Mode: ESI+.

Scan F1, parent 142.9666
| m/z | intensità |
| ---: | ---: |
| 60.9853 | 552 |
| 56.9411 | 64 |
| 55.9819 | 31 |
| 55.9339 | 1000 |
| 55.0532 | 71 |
Likely inorganic or metal-containing ion. tR 13.8 min.

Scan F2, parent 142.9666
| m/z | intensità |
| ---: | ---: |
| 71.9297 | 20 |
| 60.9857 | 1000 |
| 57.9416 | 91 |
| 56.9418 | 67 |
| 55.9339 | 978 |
Ion formula probably C3H5Cl2O2+. Some main peaks are unassigned, so the spectrum may be mixed. tR 13.8 min.

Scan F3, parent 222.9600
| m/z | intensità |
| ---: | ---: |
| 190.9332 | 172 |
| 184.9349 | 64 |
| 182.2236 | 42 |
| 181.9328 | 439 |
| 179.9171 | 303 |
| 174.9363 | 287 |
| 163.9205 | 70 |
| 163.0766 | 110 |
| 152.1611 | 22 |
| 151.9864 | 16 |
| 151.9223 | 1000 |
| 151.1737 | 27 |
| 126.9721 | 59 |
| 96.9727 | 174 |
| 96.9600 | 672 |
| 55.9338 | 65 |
Likely inorganic or metal-containing ion. tR 13.8 min.

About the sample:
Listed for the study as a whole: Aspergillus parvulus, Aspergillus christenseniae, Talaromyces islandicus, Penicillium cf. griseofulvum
Acquired on: 6545 Q-TOF LC/MS
Study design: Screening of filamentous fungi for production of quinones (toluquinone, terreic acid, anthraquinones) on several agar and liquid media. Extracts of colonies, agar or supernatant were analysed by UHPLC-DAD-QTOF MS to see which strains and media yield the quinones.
Study: Production of fungal quinones - problems and prospects MS data
